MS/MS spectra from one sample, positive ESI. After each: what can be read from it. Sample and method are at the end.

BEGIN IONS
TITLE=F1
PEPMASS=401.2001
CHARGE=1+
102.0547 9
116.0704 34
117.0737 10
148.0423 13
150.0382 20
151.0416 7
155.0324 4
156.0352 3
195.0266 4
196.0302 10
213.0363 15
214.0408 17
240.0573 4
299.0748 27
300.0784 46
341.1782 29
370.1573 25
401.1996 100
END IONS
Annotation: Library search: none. Formula: undetermined. Neutral losses: CH5N to 370.1573, C2H4O2 to 341.1782. By mass alone: 116.0704 C5H10NO2+, 102.0547 C4H8NO2+. tR 4.3 min.

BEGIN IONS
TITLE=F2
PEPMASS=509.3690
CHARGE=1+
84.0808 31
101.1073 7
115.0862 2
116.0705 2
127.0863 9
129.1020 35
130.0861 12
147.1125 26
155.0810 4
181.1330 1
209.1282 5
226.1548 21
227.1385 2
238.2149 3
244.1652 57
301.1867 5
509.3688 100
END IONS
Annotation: Ion formula probably C27H49N4O5+. tR 4.3 min.
Fragment ions: 84.0808: C5H10N+; 101.1073: C5H13N2+; 116.0705: C5H10NO2+; 127.0863: C6H11N2O+; 129.1020: C6H13N2O+; 130.0861: C6H12NO2+; 147.1125: C6H15N2O2+; 155.0810: C7H11N2O2+; 209.1282: C11H17N2O2+; 226.1548: C11H20N3O2+; 227.1385: C11H19N2O3+; 244.1652: C11H22N3O3+; 301.1867: C13H25N4O4+; 509.3688: C27H49N4O5+ precursor

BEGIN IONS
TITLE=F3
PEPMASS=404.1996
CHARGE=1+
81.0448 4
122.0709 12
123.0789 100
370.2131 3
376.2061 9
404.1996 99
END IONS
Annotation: C21H30N3O3S+; most likely C21H29N3O3S as [M+H]+. No structure assigned. tR 4.3 min.
Fragment ions: 81.0448: C4H5N2+; 122.0709: C6H8N3+; 123.0789: C6H9N3+•; 376.2061: C20H30N3O2S+ (loss of CO); 404.1996: C21H30N3O3S+ precursor

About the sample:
Source: Pseudomonas
Mass spectrometer: Q Exactive
This injection: fraction: 18
Data set: Fractions Pseudomonas
